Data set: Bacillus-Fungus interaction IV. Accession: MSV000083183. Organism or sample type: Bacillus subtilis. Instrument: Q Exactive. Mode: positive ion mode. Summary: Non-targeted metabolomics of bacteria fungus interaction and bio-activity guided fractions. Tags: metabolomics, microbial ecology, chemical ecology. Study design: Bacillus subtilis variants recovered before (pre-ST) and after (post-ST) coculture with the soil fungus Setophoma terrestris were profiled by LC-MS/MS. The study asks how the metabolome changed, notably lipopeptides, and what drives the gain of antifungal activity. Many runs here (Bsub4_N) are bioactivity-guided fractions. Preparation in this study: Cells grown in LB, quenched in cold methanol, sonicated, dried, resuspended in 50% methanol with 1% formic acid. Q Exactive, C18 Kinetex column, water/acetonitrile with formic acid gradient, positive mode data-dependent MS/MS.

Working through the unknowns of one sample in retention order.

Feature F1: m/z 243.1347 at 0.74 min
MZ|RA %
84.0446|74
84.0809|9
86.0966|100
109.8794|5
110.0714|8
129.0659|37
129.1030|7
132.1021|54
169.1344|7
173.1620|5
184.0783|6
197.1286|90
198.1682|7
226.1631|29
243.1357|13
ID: Neutral losses: CH2O2 to 197.1286. Ion C11H19N2O4+, likely [M+H]+ of C11H18N2O4; structure open. Confidence 0.81.
Candidates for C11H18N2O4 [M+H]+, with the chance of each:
- 3-(5-butan-2-yl-3,6-dioxopiperazin-2-yl)propanoic acid, CCC(C)C1NC(=O)C(CCC(=O)O)NC1=O (0.07)
- PyroglutamylIsoleucine, CCC(C)C(NC(=O)C1CCC(=O)N1)C(=O)O (0.06)
- Pyroglutamylleucine, CC(C)CC(NC(=O)C1CCC(=O)N1)C(=O)O (0.05)
- other (0.82)

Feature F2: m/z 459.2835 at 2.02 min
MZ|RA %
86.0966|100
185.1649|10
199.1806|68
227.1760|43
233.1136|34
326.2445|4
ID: Tentative composition C21H39N4O7+. This scan alone may not settle the call. Confidence 0.58.

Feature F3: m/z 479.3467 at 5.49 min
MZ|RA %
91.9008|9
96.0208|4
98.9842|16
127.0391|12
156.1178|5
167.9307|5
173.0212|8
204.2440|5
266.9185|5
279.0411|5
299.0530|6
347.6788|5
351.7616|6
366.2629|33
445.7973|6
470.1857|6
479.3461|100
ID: Ion C25H48N2NaO5+, likely [M+Na]+ of C25H48N2O5; structure open. Likely class: Carboxylic acids and derivatives. This ion alone may not settle the call. Confidence 0.73.

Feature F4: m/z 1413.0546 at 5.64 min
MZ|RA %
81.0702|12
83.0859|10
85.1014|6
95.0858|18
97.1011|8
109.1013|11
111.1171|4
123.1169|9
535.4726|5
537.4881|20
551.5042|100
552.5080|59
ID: Ion formula C76H152NO17P2+; adduct and structure open. Much of the strong signal is not assigned to this ion.
